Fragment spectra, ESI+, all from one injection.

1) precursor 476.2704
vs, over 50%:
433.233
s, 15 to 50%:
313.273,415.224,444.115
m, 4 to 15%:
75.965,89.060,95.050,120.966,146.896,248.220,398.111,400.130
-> No annotation. RT = 6.7 min

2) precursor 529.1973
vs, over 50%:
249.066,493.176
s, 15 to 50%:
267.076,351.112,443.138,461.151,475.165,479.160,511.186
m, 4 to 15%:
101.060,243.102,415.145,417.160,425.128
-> Ion formula probably C30H29N2O7+. RT = 6.7 min.
Fragment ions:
- 511.186: C30H27N2O6+ loss of H2O
- 493.176: C30H25N2O5+ loss of 2 H2O
- 479.160: C29H23N2O5+ loss of CH6O2
- 475.165: C30H23N2O4+ loss of 3 H2O
- 461.151: C29H21N2O4+ loss of CH8O3
- 443.138: C26H21NO6+•
- 417.160: C28H21N2O2+
- 415.145: C28H19N2O2+
- 351.112: C20H17NO5+•
- 249.066: C15H9N2O2+
- 243.102: C15H15O3+
- 101.060: C5H9O2+

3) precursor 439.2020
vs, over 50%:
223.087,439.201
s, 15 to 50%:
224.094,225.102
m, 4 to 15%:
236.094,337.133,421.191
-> Ion formula probably C28H27N2O3+. RT = 6.7 min.
Fragment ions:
- 439.201: C28H27N2O3+ precursor
- 225.102: C14H13N2O+
- 224.094: C14H12N2O+•
- 223.087: C14H11N2O+

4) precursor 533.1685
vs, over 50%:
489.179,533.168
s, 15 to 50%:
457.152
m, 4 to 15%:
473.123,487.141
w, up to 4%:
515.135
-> Neutral losses: CO2 to 489.179. Ranked ion formulas (unconfirmed): C30H26N2NaO6+ 0.11. RT = 6.7 min

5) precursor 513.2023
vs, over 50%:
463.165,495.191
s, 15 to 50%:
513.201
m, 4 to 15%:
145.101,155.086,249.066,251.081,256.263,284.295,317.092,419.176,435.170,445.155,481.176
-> Neutral losses: CH4O to 481.176. Ranked ion formulas (unconfirmed): C22H33N4O8S+ 0.21. RT = 6.8 min

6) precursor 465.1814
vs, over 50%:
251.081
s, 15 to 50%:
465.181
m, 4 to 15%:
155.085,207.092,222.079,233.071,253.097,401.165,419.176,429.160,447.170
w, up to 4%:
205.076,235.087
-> Ion formula probably C29H25N2O4+. RT = 6.8 min.
Fragment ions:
- 465.181: C29H25N2O4+ precursor
- 429.160: C29H21N2O2+ loss of 2 H2O
- 419.176: C28H23N2O2+ loss of CH2O2
- 401.165: C28H21N2O+ loss of CH2O2 + H2O
- 251.081: C15H11N2O2+
- 233.071: C15H9N2O+
- 222.079: C14H10N2O+•
- 207.092: C14H11N2+
- 155.085: C12H11+

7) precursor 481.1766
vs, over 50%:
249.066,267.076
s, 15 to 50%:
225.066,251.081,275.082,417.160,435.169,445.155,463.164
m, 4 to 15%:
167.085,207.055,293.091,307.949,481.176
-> Ion C29H25N2O5+, likely [M+H]+ of C29H24N2O5; structure open. RT = 6.8 min.
Fragment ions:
- 481.176: C29H25N2O5+ precursor
- 445.155: C29H21N2O3+ loss of 2 H2O
- 417.160: C28H21N2O2+ loss of CH2O2 + H2O
- 275.082: C17H11N2O2+
- 249.066: C15H9N2O2+
- 167.085: C13H11+

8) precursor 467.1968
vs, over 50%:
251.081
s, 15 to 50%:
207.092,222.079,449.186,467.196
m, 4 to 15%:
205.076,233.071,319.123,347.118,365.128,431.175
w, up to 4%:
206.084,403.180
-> Ion formula probably C29H27N2O4+. RT = 6.8 min

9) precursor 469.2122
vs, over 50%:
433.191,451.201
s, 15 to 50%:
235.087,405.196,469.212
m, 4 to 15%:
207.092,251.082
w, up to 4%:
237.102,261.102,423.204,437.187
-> Ion formula C29H29N2O4+; adduct and structure open. RT = 6.9 min.
Fragment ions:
- 469.212: C29H29N2O4+ precursor
- 433.191: C29H25N2O2+ loss of 2 H2O
- 405.196: C28H25N2O+ loss of CH2O2 + H2O
- 251.082: C15H11N2O2+
- 235.087: C15H11N2O+
- 207.092: C14H11N2+

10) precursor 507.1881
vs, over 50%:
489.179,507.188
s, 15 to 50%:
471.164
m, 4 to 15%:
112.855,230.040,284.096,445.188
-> Neutral losses: H2O to 489.179. Ranked ion formulas (unconfirmed): C24H29F2N4O4S+ 0.08. RT = 7.0 min

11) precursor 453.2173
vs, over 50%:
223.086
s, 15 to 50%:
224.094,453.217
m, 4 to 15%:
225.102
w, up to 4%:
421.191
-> Ranked ion formulas (unconfirmed): C21H33N4O5S+ 0.10. RT = 7.0 min

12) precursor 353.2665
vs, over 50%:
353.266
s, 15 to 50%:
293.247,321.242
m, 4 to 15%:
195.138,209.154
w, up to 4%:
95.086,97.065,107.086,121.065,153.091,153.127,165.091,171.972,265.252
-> Neutral losses: CH4O to 321.242, C2H4O2 to 293.247. Ranked ion formulas (unconfirmed): C19H38NaO4+ 0.18. RT = 7.0 min

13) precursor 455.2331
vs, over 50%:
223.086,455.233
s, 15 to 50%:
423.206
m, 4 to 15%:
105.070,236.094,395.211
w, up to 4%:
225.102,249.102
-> Ion formula probably C29H31N2O3+. RT = 7.0 min.
Fragment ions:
- 455.233: C29H31N2O3+ precursor
- 249.102: C16H13N2O+
- 236.094: C15H12N2O+•
- 223.086: C14H11N2O+
- 105.070: C8H9+

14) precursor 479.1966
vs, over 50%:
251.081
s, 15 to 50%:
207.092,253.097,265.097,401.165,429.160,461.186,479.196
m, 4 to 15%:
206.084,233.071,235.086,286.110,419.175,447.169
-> Ranked ion formulas (unconfirmed): C22H31N4O6S+ 0.45. RT = 7.1 min

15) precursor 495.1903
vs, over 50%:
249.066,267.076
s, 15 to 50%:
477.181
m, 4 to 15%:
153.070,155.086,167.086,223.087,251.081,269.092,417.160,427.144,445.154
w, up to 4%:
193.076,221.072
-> Neutral losses: H2O to 477.181. Ranked ion formulas (unconfirmed): C22H31N4O7S+ 0.13. RT = 7.1 min

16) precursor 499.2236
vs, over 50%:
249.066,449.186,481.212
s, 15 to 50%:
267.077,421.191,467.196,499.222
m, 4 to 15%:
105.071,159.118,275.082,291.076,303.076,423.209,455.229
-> Ranked ion formulas (unconfirmed): C21H41O9P2+ 0.62. The first would be C21H40O9P2 as [M+H]+. If C21H41O9P2+: assigned ions: 481.212 C21H39O8P2+, 467.196 C20H37O8P2+, 449.186 C20H35O7P2+, 423.209 C19H37O6P2+, 421.191 C19H35O6P2+, 303.076 C9H21O7P2+, 291.076 C8H21O7P2+, 275.082 C8H21O6P2+, 267.077 C6H21O7P2+, 249.066 C6H19O6P2+, 159.118 C12H15+, 105.071 C8H9+. RT = 7.2 min

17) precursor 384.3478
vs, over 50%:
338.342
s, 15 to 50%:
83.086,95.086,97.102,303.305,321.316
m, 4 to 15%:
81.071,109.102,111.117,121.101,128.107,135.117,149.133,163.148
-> Ion formula C23H46NO3+; adduct and structure open. RT = 7.5 min.
Fragment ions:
- 321.316: C22H41O+ loss of CH5NO2
- 303.305: C22H39+ loss of CH7NO3
- 149.133: C11H17+
- 135.117: C10H15+
- 128.107: C7H14NO+
- 121.101: C9H13+
- 111.117: C8H15+
- 109.102: C8H13+
- 97.102: C7H13+
- 95.086: C7H11+
- 83.086: C6H11+
- 81.071: C6H9+

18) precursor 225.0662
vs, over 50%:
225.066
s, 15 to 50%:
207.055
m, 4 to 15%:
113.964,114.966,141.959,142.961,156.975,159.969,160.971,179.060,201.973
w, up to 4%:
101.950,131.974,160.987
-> Ion formula C13H9N2O2+; adduct and structure open. This scan alone may not settle the call. RT = 9.5 min

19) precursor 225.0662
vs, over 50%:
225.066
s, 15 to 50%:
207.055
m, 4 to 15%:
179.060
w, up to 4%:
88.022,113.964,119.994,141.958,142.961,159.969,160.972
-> Tentatively phenazine-1-carboxylic acid, O=C(O)c1cccc2nc3ccccc3nc12 (C13H8N2O2, [M+H]+). This spectrum alone may not be enough to confirm it. RT = 10.9 min.
Possible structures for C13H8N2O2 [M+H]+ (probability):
- 0.63 phenazine-1-carboxylic acid, O=C(O)c1cccc2nc3ccccc3nc12
- 0.37 none of these
Fragment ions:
- 225.066: C13H9N2O2+ precursor
- 207.055: C13H7N2O+ loss of H2O
- 179.060: C12H7N2+ loss of CH2O2

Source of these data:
Sample origin: Pseudomonas chlororaphis
Instrument: Q-Exactive
Study design: Non-targeted MS/MS screening of three Pseudomonas isolates from agricultural soils that produce surfactant molecules. Cultures of each strain were analysed, apparently at different conditions or extraction types, alongside blanks and a QC.
Strain: SMMP3
Study: Non-targted MS/MS Natural Product Screening of Pseudomonas strains
Tags: Natural Product Discovery, Pseudomonas, MS/MS
